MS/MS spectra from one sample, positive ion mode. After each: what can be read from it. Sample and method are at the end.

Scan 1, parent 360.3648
75.043 1
79.054 1
91.054 2 C7H7+
114.127 1
119.086 33 C9H11+
137.132 1 C10H17+
159.117 1 C12H15+
240.272 10
241.280 2
269.020 1
314.070 2
317.251 1
351.681 2
360.364 100 C25H46N+ precursor
Composition C25H46N+; not identified further. This scan alone may not settle the call. Retention 538 s.

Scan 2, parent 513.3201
104.110 5
125.002 6
149.135 3
167.081 4
203.155 3
247.058 7
285.279 3
341.308 100 C21H41O3+
342.313 14
420.340 3
477.309 6
495.315 7
510.394 20
511.395 3
Probably LPG 18:0, C24H49O9P, as [M+H]+. Retention 538 s.

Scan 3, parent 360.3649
79.055 1
115.056 2
119.086 38 C9H11+
120.090 7
123.114 2
184.116 1
240.269 8 C16H34N+
242.285 2 C16H36N+
307.167 1
328.695 1
340.114 2
341.210 2
358.284 2
360.365 100 C25H46N+ precursor
Composition C25H46N+; not identified further. This scan alone may not settle the call. Retention 539 s.

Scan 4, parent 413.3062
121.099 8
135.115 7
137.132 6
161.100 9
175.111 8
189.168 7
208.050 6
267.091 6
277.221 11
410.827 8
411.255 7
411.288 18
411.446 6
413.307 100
Composition C27H41O3+; not identified further. This scan alone may not settle the call. Retention 539 s.

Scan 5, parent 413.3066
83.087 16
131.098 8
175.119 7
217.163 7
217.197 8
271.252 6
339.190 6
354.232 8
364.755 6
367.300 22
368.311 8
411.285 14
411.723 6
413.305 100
Best ion formula, uncertain: C27H41O3+. Retention 540 s.

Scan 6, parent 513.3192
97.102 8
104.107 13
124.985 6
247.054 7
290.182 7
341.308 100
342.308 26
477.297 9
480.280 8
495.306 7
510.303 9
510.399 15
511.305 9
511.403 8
Composition C24H50O9P+; not identified further. Retention 540 s.

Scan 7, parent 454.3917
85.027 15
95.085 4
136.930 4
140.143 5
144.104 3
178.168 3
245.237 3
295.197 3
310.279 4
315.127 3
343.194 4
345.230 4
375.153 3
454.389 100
Composition C27H52NO4+; not identified further. This scan alone may not settle the call. Retention 541 s.

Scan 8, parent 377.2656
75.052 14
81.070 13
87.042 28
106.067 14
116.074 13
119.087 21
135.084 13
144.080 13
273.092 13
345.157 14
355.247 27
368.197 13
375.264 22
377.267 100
Best ion formula, uncertain: C23H37O4+. This scan alone may not settle the call. Retention 543 s.

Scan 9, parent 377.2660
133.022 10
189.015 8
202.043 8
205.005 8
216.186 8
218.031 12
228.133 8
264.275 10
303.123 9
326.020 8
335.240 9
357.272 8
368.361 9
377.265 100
Best ion formula, uncertain: C23H37O4+. This scan alone may not settle the call. Retention 544 s.

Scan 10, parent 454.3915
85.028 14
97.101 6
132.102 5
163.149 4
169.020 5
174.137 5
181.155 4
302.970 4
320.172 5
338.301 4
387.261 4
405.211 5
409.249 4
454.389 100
Composition C27H52NO4+; not identified further. This scan alone may not settle the call. Retention 544 s.

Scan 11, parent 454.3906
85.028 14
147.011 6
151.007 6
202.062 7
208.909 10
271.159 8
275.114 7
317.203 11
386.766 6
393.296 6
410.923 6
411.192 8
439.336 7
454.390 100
Composition C27H52NO4+; not identified further. This scan alone may not settle the call. Retention 545 s.

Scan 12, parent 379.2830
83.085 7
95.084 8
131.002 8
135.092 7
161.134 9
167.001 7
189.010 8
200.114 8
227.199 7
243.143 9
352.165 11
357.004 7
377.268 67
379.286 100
Best ion formula, uncertain: C23H39O4+. This scan alone may not settle the call. Retention 546 s.

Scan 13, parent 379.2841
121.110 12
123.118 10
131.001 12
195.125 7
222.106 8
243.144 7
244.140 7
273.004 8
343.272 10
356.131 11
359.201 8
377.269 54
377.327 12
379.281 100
Composition C23H39O4+; not identified further. This scan alone may not settle the call. Retention 547 s.

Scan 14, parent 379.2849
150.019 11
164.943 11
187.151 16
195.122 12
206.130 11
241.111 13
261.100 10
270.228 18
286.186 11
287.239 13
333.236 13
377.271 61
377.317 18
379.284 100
Composition C23H39O4+; not identified further. This scan alone may not settle the call. Retention 548 s.

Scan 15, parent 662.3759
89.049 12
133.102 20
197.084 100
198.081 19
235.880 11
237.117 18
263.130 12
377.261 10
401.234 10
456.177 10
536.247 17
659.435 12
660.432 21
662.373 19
By mass alone: 133.102 C10H13+. Retention 550 s.

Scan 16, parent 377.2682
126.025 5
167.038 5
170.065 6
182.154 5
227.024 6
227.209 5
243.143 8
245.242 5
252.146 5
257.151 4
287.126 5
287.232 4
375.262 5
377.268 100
Best ion formula, uncertain: C23H37O4+. This scan alone may not settle the call. Retention 551 s.

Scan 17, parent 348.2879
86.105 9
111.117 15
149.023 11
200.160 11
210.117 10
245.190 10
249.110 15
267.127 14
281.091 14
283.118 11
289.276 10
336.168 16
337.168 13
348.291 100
Composition C20H39NNaO2+; not identified further. Another ion of the same compound would help confirm this. Retention 552 s.

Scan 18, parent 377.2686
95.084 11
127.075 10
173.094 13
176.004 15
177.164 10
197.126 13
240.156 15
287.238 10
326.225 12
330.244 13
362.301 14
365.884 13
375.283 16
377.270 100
Best ion formula, uncertain: C23H37O4+. This scan alone may not settle the call. Retention 552 s.

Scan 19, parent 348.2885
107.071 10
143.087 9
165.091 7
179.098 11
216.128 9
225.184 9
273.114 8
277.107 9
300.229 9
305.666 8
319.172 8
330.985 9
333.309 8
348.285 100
Composition C20H39NNaO2+; not identified further. Another ion of the same compound would help confirm this. Retention 554 s.

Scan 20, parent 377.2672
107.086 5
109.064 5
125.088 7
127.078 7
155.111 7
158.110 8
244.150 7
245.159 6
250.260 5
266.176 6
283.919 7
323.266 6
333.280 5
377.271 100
Best ion formula, uncertain: C23H37O4+. This scan alone may not settle the call. Retention 554 s.

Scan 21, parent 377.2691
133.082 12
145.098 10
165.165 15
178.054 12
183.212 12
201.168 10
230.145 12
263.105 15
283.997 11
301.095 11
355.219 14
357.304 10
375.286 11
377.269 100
Best ion formula, uncertain: C23H37O4+. This scan alone may not settle the call. Retention 555 s.

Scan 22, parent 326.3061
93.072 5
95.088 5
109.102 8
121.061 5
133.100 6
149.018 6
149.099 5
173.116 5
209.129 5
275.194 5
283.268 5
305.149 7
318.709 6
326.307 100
Best ion formula, uncertain: C20H40NO2+. Retention 555 s.

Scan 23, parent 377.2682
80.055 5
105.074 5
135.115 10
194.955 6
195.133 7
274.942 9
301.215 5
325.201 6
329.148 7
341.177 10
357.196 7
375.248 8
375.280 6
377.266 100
Composition C21H38NaO4+; not identified further. Another ion of the same compound would help confirm this. Retention 556 s.

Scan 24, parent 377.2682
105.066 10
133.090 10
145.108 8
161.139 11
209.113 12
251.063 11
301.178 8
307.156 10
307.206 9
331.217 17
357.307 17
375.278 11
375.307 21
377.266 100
Best ion formula, uncertain: C21H38NaO4+. Another ion of the same compound would help confirm this. Retention 557 s.

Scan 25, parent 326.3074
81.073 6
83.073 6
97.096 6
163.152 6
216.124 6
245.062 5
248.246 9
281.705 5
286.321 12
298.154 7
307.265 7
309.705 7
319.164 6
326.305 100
Best ion formula, uncertain: C20H40NO2+. Retention 558 s.

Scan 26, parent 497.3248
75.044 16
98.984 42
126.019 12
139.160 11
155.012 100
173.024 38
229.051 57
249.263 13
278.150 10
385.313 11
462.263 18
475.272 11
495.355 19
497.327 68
Best ion formula, uncertain: C24H50O8P+. This scan alone may not settle the call. Retention 559 s.

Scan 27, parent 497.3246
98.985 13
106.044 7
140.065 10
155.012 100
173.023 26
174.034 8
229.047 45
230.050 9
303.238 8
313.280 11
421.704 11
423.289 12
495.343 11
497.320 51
Best ion formula, uncertain: C24H50O8P+. This scan alone may not settle the call. Retention 560 s.

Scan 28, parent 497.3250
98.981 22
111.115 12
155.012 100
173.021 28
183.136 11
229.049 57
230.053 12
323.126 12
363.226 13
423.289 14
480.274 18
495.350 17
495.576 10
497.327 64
Best ion formula, uncertain: C24H50O8P+. This scan alone may not settle the call. Retention 561 s.

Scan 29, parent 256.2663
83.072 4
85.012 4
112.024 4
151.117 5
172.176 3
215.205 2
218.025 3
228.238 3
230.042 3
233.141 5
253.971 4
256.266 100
Best ion formula, uncertain: C16H34NO+. This scan alone may not settle the call. Retention 562 s.

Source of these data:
Organism or sample type: Mus musculus
Mass spectrometer: maXis
Study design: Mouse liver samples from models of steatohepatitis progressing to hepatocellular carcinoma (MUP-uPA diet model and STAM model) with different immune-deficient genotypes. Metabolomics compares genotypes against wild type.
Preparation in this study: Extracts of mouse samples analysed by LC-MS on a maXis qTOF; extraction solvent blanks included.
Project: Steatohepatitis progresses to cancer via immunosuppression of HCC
